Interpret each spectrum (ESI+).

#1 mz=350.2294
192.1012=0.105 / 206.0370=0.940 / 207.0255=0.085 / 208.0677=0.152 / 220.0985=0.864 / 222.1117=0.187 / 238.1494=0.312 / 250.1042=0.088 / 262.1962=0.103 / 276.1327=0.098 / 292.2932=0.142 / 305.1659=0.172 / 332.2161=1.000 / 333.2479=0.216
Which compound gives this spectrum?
The ion is C18H33NNaO4+. A better scan would help confirm this. Some main peaks are unassigned, so the spectrum may be mixed. Retention time: 8.1 min.

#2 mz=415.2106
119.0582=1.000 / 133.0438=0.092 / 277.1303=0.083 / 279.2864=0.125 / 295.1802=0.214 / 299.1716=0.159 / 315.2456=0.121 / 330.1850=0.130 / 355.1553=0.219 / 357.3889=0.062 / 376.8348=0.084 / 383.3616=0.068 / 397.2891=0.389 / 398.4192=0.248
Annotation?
Ion formula probably C24H31O6+. A better scan would help confirm this. Some main peaks are unassigned, so the spectrum may be mixed. Retention time: 9.3 min.

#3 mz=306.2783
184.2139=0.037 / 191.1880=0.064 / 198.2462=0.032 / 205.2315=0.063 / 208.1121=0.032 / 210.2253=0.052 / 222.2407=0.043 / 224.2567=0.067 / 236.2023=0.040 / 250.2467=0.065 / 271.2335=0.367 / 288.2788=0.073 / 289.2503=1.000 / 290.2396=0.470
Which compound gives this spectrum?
The ion is C20H36NO+. A better scan would help confirm this. Retention time: 15.1 min.

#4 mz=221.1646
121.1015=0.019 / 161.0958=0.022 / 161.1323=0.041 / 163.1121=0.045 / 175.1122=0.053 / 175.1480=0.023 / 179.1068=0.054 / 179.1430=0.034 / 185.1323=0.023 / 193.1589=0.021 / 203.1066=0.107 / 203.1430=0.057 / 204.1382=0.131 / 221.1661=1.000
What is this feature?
Ion formula probably C13H21N2O+. Another ion of the same compound would help confirm this. Retention time: 5.3 min.

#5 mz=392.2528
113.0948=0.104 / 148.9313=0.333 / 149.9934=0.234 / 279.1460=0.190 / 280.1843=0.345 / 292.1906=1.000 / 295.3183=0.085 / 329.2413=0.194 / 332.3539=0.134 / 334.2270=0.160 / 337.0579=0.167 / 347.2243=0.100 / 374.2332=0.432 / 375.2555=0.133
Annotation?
Ion formula probably C21H34N3O4+. A better scan would help confirm this. Retention time: 6.8 min.

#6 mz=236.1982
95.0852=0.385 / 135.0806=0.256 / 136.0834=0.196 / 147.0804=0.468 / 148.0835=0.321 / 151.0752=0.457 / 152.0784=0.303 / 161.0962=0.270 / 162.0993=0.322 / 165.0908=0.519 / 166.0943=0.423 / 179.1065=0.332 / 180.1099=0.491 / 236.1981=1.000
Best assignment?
No annotation. Retention time: 15.7 min.

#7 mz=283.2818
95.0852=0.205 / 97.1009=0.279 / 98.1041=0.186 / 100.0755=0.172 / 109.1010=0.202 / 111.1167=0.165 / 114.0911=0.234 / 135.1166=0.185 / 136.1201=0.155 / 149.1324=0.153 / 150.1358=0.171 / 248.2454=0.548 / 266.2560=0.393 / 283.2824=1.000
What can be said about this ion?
Ion formula probably C18H36NO+. The selected precursor is its M+1 isotope peak. Retention time: 14.2 min.

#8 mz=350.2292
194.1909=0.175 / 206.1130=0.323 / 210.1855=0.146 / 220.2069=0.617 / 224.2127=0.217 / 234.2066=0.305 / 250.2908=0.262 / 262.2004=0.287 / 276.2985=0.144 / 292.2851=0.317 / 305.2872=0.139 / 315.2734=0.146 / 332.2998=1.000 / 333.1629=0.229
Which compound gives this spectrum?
Ion formula probably C18H33NNaO4+. Some main peaks are unassigned, so the spectrum may be mixed. Retention time: 5.9 min.

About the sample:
Source: Homo sapiens
Acquired on: LTQ Orbitrap Velos
Study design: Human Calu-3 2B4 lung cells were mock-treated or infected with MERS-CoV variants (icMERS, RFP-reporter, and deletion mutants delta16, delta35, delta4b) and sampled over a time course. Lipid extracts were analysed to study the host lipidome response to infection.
Method: lipidomics, positive mode
Material: Calu-3 2B4 cells
Treatment: mock infection
Time: 3 hours
Title: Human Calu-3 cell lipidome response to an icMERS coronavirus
